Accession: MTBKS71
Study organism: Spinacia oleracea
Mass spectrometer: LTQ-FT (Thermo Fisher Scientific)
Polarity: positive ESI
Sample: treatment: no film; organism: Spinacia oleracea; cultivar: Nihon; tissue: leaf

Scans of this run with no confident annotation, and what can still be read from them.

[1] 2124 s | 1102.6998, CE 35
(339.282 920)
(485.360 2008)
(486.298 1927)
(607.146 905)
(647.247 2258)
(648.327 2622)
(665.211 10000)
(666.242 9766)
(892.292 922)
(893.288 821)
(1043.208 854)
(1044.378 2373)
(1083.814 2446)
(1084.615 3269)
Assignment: [M+H]+ of C60H92N8O11; a weak lead is Aureobasidin A, CCC(C)C1NC(=O)C2CCCN2C(=O)C(Cc2ccccc2)N(C)C(=O)C(Cc2ccccc2)NC(=O)C(C(C)C)N(C)C(=O)C(C(C)CC)OC(=O)C(C(C)(C)O)N(C)C(=O)C(CC(C)C)NC(=O)C(C(C)C)N(C)C1=O or something close to it. What was isolated is the M+1 isotope of that ion. Confidence 0.52.

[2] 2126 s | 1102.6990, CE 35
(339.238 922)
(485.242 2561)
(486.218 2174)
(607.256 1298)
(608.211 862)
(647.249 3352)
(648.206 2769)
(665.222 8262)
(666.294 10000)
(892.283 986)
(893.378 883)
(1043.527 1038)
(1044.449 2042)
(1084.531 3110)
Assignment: [M+H]+ of C60H92N8O11; a weak lead is Aureobasidin A, CCC(C)C1NC(=O)C2CCCN2C(=O)C(Cc2ccccc2)N(C)C(=O)C(Cc2ccccc2)NC(=O)C(C(C)C)N(C)C(=O)C(C(C)CC)OC(=O)C(C(C)(C)O)N(C)C(=O)C(CC(C)C)NC(=O)C(C(C)C)N(C)C1=O or something close to it. What was isolated is the M+1 isotope of that ion. Confidence 0.52.

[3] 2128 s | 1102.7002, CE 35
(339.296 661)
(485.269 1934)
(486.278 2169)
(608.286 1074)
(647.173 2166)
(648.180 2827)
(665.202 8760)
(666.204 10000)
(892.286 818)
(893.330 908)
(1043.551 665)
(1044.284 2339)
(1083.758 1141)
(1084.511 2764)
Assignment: [M+H]+ of C60H92N8O11; a weak lead is Aureobasidin A, CCC(C)C1NC(=O)C2CCCN2C(=O)C(Cc2ccccc2)N(C)C(=O)C(Cc2ccccc2)NC(=O)C(C(C)C)N(C)C(=O)C(C(C)CC)OC(=O)C(C(C)(C)O)N(C)C(=O)C(CC(C)C)NC(=O)C(C(C)C)N(C)C1=O or something close to it. What was isolated is the M+1 isotope of that ion. Confidence 0.52.

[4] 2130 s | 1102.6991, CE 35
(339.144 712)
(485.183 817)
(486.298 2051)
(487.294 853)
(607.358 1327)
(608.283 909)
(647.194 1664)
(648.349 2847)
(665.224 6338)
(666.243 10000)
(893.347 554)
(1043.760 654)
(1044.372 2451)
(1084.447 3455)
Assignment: [M+H]+ of C60H92N8O11; a weak lead is Aureobasidin A, CCC(C)C1NC(=O)C2CCCN2C(=O)C(Cc2ccccc2)N(C)C(=O)C(Cc2ccccc2)NC(=O)C(C(C)C)N(C)C(=O)C(C(C)CC)OC(=O)C(C(C)(C)O)N(C)C(=O)C(CC(C)C)NC(=O)C(C(C)C)N(C)C1=O or something close to it. What was isolated is the M+1 isotope of that ion. Confidence 0.52.

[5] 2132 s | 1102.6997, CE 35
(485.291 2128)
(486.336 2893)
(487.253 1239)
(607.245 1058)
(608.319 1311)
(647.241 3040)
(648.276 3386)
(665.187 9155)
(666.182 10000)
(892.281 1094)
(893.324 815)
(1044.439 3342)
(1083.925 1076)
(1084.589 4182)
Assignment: Ion formula probably C60H93N8O11+. What was isolated is the M+1 isotope of that ion.

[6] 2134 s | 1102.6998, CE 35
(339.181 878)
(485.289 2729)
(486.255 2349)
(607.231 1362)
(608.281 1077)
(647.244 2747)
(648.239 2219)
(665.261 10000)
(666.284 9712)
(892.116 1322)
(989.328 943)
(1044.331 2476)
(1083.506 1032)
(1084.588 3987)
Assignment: [M+H]+ of C60H92N8O11; a weak lead is Aureobasidin A, CCC(C)C1NC(=O)C2CCCN2C(=O)C(Cc2ccccc2)N(C)C(=O)C(Cc2ccccc2)NC(=O)C(C(C)C)N(C)C(=O)C(C(C)CC)OC(=O)C(C(C)(C)O)N(C)C(=O)C(CC(C)C)NC(=O)C(C(C)C)N(C)C1=O or something close to it. What was isolated is the M+1 isotope of that ion. Confidence 0.52.

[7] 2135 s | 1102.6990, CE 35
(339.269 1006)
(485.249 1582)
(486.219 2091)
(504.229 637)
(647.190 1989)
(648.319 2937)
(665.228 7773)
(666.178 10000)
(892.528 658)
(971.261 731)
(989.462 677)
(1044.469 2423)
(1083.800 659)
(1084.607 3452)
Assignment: Ion formula probably C60H93N8O11+. What was isolated is the M+1 isotope of that ion. Confidence 0.73.

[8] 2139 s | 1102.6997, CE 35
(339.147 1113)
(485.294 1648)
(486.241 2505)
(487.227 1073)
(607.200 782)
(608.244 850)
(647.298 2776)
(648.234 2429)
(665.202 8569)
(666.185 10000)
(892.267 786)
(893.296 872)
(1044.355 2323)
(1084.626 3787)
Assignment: Ion formula probably C60H93N8O11+. What was isolated is the M+1 isotope of that ion. Confidence 0.85.

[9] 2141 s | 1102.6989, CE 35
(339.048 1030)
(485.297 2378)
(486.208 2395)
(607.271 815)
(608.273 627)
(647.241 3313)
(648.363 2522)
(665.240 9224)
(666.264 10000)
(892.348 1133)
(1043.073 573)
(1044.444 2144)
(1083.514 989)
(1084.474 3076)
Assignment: [M+H]+ of C60H92N8O11; a weak lead is Aureobasidin A, CCC(C)C1NC(=O)C2CCCN2C(=O)C(Cc2ccccc2)N(C)C(=O)C(Cc2ccccc2)NC(=O)C(C(C)C)N(C)C(=O)C(C(C)CC)OC(=O)C(C(C)(C)O)N(C)C(=O)C(CC(C)C)NC(=O)C(C(C)C)N(C)C1=O or something close to it. What was isolated is the M+1 isotope of that ion. Confidence 0.52.

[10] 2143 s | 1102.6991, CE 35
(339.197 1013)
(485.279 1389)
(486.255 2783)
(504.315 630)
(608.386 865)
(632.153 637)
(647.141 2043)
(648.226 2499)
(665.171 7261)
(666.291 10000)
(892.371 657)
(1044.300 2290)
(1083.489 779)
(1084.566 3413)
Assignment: [M+H]+ of C60H92N8O11; a weak lead is Aureobasidin A, CCC(C)C1NC(=O)C2CCCN2C(=O)C(Cc2ccccc2)N(C)C(=O)C(Cc2ccccc2)NC(=O)C(C(C)C)N(C)C(=O)C(C(C)CC)OC(=O)C(C(C)(C)O)N(C)C(=O)C(CC(C)C)NC(=O)C(C(C)C)N(C)C1=O or something close to it. What was isolated is the M+1 isotope of that ion. Confidence 0.52.

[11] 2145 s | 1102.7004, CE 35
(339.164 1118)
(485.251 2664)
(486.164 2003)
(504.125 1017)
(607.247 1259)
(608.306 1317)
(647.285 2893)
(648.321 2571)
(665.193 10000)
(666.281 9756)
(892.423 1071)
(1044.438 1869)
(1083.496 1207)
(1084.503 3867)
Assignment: [M+H]+ of C60H92N8O11; a weak lead is Aureobasidin A, CCC(C)C1NC(=O)C2CCCN2C(=O)C(Cc2ccccc2)N(C)C(=O)C(Cc2ccccc2)NC(=O)C(C(C)C)N(C)C(=O)C(C(C)CC)OC(=O)C(C(C)(C)O)N(C)C(=O)C(CC(C)C)NC(=O)C(C(C)C)N(C)C1=O or something close to it. What was isolated is the M+1 isotope of that ion. Confidence 0.52.

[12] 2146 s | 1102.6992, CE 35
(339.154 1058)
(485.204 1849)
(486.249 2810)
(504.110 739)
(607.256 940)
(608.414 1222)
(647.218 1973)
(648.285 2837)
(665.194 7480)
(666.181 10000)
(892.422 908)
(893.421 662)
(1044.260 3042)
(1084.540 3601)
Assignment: Ion formula probably C60H93N8O11+. What was isolated is the M+1 isotope of that ion. Confidence 0.85.

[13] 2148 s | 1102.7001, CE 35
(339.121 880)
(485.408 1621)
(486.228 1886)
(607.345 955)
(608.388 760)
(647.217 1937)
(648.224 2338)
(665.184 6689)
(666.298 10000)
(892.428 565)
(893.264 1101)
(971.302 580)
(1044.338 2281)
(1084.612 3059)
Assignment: [M+H]+ of C60H92N8O11; a weak lead is Aureobasidin A, CCC(C)C1NC(=O)C2CCCN2C(=O)C(Cc2ccccc2)N(C)C(=O)C(Cc2ccccc2)NC(=O)C(C(C)C)N(C)C(=O)C(C(C)CC)OC(=O)C(C(C)(C)O)N(C)C(=O)C(CC(C)C)NC(=O)C(C(C)C)N(C)C1=O or something close to it. What was isolated is the M+1 isotope of that ion. Confidence 0.52.

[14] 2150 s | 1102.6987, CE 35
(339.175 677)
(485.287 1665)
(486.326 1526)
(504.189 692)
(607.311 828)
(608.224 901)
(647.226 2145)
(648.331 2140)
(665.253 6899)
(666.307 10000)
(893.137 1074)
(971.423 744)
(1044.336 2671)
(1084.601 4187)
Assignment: [M+H]+ of C60H92N8O11; a weak lead is Aureobasidin A, CCC(C)C1NC(=O)C2CCCN2C(=O)C(Cc2ccccc2)N(C)C(=O)C(Cc2ccccc2)NC(=O)C(C(C)C)N(C)C(=O)C(C(C)CC)OC(=O)C(C(C)(C)O)N(C)C(=O)C(CC(C)C)NC(=O)C(C(C)C)N(C)C1=O or something close to it. What was isolated is the M+1 isotope of that ion. Confidence 0.52.

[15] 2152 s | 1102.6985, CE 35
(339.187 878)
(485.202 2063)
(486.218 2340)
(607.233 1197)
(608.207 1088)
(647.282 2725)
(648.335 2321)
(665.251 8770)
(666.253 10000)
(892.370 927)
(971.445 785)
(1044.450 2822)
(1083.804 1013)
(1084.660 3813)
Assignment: [M+H]+ of C60H92N8O11; a weak lead is Aureobasidin A, CCC(C)C1NC(=O)C2CCCN2C(=O)C(Cc2ccccc2)N(C)C(=O)C(Cc2ccccc2)NC(=O)C(C(C)C)N(C)C(=O)C(C(C)CC)OC(=O)C(C(C)(C)O)N(C)C(=O)C(CC(C)C)NC(=O)C(C(C)C)N(C)C1=O or something close to it. What was isolated is the M+1 isotope of that ion. Confidence 0.52.

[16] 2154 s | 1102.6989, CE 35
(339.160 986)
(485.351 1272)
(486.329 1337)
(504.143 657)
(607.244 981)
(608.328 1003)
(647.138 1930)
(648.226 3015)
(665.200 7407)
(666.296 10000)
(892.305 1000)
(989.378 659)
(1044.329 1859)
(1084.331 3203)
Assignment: [M+H]+ of C60H92N8O11; a weak lead is Aureobasidin A, CCC(C)C1NC(=O)C2CCCN2C(=O)C(Cc2ccccc2)N(C)C(=O)C(Cc2ccccc2)NC(=O)C(C(C)C)N(C)C(=O)C(C(C)CC)OC(=O)C(C(C)(C)O)N(C)C(=O)C(CC(C)C)NC(=O)C(C(C)C)N(C)C1=O or something close to it. What was isolated is the M+1 isotope of that ion. Confidence 0.52.

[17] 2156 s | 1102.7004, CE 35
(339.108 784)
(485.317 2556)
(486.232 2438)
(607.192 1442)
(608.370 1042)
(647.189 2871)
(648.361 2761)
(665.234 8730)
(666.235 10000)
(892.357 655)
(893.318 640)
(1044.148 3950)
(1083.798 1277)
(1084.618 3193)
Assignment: [M+H]+ of C60H92N8O11; a weak lead is Aureobasidin A, CCC(C)C1NC(=O)C2CCCN2C(=O)C(Cc2ccccc2)N(C)C(=O)C(Cc2ccccc2)NC(=O)C(C(C)C)N(C)C(=O)C(C(C)CC)OC(=O)C(C(C)(C)O)N(C)C(=O)C(CC(C)C)NC(=O)C(C(C)C)N(C)C1=O or something close to it. What was isolated is the M+1 isotope of that ion. Confidence 0.52.

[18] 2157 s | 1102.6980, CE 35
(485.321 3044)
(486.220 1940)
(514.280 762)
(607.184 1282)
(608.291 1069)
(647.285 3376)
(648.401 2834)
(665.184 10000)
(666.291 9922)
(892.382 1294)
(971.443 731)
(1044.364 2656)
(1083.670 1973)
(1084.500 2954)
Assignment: Ion formula probably C60H93N8O11+. What was isolated is the M+1 isotope of that ion. Confidence 0.82.

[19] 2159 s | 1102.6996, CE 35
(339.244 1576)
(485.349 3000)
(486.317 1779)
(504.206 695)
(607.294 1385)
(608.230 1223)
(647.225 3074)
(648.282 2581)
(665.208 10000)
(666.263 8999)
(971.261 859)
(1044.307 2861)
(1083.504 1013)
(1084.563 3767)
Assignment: [M+H]+ of C60H92N8O11; a weak lead is Aureobasidin A, CCC(C)C1NC(=O)C2CCCN2C(=O)C(Cc2ccccc2)N(C)C(=O)C(Cc2ccccc2)NC(=O)C(C(C)C)N(C)C(=O)C(C(C)CC)OC(=O)C(C(C)(C)O)N(C)C(=O)C(CC(C)C)NC(=O)C(C(C)C)N(C)C1=O or something close to it. What was isolated is the M+1 isotope of that ion. Confidence 0.52.

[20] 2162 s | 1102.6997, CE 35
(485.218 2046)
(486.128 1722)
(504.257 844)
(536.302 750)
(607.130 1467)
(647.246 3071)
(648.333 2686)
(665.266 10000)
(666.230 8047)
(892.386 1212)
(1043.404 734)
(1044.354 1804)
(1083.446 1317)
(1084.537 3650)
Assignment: [M+H]+ of C60H92N8O11; a weak lead is Aureobasidin A, CCC(C)C1NC(=O)C2CCCN2C(=O)C(Cc2ccccc2)N(C)C(=O)C(Cc2ccccc2)NC(=O)C(C(C)C)N(C)C(=O)C(C(C)CC)OC(=O)C(C(C)(C)O)N(C)C(=O)C(CC(C)C)NC(=O)C(C(C)C)N(C)C1=O or something close to it. What was isolated is the M+1 isotope of that ion. Confidence 0.52.

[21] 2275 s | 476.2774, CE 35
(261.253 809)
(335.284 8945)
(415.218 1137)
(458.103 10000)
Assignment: Ion formula probably C23H43NO7P+. This scan alone may not settle the call. Some main peaks are unassigned, so the spectrum may be mixed.

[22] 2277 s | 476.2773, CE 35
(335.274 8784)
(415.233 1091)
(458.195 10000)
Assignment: Ion formula probably C23H43NO7P+. This scan alone may not settle the call. Some main peaks are unassigned, so the spectrum may be mixed.

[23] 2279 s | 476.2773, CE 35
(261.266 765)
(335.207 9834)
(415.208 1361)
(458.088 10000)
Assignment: Ion formula probably C23H43NO7P+. This scan alone may not settle the call.

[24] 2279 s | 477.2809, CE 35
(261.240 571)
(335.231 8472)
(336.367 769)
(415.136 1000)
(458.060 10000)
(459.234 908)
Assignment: Ion formula probably C23H43NO7P+. What was isolated is the M+1 isotope of that ion.

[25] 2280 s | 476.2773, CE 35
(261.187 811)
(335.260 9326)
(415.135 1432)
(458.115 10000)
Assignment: Ion formula probably C23H43NO7P+. Some main peaks are unassigned, so the spectrum may be mixed.

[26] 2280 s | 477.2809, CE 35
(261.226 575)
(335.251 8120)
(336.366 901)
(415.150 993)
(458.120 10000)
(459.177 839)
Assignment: Ion formula probably C23H43NO7P+. What was isolated is the M+1 isotope of that ion.

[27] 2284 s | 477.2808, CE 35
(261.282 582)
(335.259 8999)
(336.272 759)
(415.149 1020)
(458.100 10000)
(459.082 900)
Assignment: Ion formula probably C23H43NO7P+. What was isolated is the M+1 isotope of that ion.

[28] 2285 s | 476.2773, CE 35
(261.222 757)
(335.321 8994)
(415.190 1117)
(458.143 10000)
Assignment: Ion formula probably C23H43NO7P+. This scan alone may not settle the call. Some main peaks are unassigned, so the spectrum may be mixed.

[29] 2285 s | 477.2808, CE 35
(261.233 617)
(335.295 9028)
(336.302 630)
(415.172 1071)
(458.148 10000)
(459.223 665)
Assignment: Ion formula probably C23H43NO7P+. What was isolated is the M+1 isotope of that ion.
